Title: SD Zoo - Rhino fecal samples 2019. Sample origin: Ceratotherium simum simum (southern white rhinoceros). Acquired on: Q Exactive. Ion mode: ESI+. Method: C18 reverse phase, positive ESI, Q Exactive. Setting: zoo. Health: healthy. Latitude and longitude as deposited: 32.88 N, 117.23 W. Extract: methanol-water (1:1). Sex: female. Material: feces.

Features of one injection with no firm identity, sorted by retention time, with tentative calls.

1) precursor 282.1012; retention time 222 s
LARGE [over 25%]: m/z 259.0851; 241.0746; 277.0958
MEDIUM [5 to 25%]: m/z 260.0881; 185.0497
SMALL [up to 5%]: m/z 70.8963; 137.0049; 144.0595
Likely metal adduct ion. Confidence 0.75.

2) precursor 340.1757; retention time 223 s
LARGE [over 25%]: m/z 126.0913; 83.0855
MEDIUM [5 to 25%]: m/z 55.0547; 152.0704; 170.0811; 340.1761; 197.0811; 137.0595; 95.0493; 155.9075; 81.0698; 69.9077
Best ion formula, uncertain: C17H26NO6+. Confidence 0.86.
Annotated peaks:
- m/z 340.1761 C17H26NO6+ precursor
- m/z 197.0811 C10H13O4+ (loss of C7H13NO2)
- m/z 170.0811 C8H12NO3+ (loss of C9H14O3)
- m/z 152.0704 C8H10NO2+ (loss of C9H16O4)
- m/z 137.0595 C8H9O2+
- m/z 126.0913 C7H12NO+
- m/z 95.0493 C6H7O+
- m/z 83.0855 C6H11+
- m/z 81.0698 C6H9+
- m/z 55.0547 C4H7+

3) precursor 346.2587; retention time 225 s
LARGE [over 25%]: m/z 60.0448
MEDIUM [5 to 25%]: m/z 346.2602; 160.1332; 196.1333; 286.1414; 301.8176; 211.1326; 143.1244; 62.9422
Best ion formula, uncertain: C18H36NO5+. This scan alone may not settle the call. Confidence 0.75.
Annotated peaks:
- m/z 346.2602 C18H36NO5+ precursor
- m/z 160.1332 C8H18NO2+ (loss of C10H18O3)
- m/z 60.0448 C2H6NO+

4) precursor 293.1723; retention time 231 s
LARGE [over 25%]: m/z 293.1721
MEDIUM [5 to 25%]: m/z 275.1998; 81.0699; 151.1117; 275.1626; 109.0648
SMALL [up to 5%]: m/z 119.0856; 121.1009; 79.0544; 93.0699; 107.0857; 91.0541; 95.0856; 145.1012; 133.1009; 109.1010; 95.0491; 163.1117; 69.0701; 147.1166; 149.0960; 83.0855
C15H26NaO4+; most likely C15H26O4 as [M+Na]+. No structure assigned. Confidence 0.72.
Annotated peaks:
- m/z 293.1721 C15H26NaO4+ precursor
- m/z 275.1626 C15H24NaO3+ (loss of H2O)
- m/z 163.1117 C11H15O+ (loss of C4H11NaO3)
- m/z 151.1117 C10H15O+ (loss of C5H11NaO3)
- m/z 149.0960 C10H13O+ (loss of C5H13NaO3)
- m/z 147.1166 C11H15+ (loss of C4H11NaO4)
- m/z 145.1012 C11H13+ (loss of C4H13NaO4)
- m/z 133.1009 C10H13+ (loss of C5H13NaO4)
- m/z 121.1009 C9H13+ (loss of C6H13NaO4)
- m/z 119.0856 C9H11+ (loss of C6H15NaO4)
- m/z 109.1010 C8H13+ (loss of C7H13NaO4)
- m/z 109.0648 C7H9O+ (loss of C8H17NaO3)
- m/z 107.0857 C8H11+ (loss of C7H15NaO4)
- m/z 95.0856 C7H11+ (loss of C8H15NaO4)
- m/z 95.0491 C6H7O+ (loss of C9H19NaO3)
- m/z 93.0699 C7H9+
- m/z 91.0541 C7H7+
- m/z 83.0855 C6H11+
- m/z 81.0699 C6H9+
- m/z 79.0544 C6H7+
- m/z 69.0701 C5H9+

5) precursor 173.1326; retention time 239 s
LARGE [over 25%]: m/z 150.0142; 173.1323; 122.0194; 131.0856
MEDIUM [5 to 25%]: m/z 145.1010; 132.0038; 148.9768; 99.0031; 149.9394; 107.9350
The ion is C13H17+. This scan alone may not settle the call. Much of the strong signal is not assigned to this ion.

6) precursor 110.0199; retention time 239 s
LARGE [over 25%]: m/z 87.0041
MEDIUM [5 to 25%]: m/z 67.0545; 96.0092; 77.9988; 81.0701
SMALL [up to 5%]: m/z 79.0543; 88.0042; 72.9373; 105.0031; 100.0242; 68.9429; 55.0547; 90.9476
Formula: undetermined. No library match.

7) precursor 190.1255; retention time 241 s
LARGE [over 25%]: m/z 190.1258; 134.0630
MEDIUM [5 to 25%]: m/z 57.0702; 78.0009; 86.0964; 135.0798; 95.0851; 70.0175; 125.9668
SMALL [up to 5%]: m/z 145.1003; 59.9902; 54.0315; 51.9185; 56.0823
C9H20NOS+; most likely C9H19NOS as [M+H]+. No structure assigned. Confidence 0.86.
Annotated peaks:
- m/z 190.1258 C9H20NOS+ precursor
- m/z 134.0630 C5H12NOS+ (loss of C4H8)
- m/z 95.0851 C7H11+ (loss of C2H9NOS)
- m/z 86.0964 C5H12N+ (loss of C4H8OS)
- m/z 78.0009 CH4NOS+ (loss of C8H16)
- m/z 59.9902 CH2NS+ (loss of C8H18O)
- m/z 57.0702 C4H9+ (loss of C5H11NOS)

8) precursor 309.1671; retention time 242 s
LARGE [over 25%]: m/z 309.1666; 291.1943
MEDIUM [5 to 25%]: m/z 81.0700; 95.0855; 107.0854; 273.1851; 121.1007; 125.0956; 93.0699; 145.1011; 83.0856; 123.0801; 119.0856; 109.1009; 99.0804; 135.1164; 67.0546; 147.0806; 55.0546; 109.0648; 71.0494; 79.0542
Best ion formula, uncertain: C15H26NaO5+. Another ion of the same compound would help confirm this. Confidence 0.87.
Annotated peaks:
- m/z 309.1666 C15H26NaO5+ precursor
- m/z 147.0806 C10H11O+ (loss of C5H15NaO4)
- m/z 145.1011 C11H13+ (loss of C4H13NaO5)
- m/z 135.1164 C10H15+ (loss of C5H11NaO5)
- m/z 125.0956 C8H13O+ (loss of C7H13NaO4)
- m/z 123.0801 C8H11O+ (loss of C7H15NaO4)
- m/z 121.1007 C9H13+ (loss of C6H13NaO5)
- m/z 119.0856 C9H11+ (loss of C6H15NaO5)
- m/z 109.1009 C8H13+
- m/z 109.0648 C7H9O+
- m/z 107.0854 C8H11+
- m/z 99.0804 C6H11O+
- m/z 95.0855 C7H11+
- m/z 93.0699 C7H9+
- m/z 83.0856 C6H11+
- m/z 81.0700 C6H9+
- m/z 79.0542 C6H7+
- m/z 71.0494 C4H7O+
- m/z 67.0546 C5H7+
- m/z 55.0546 C4H7+
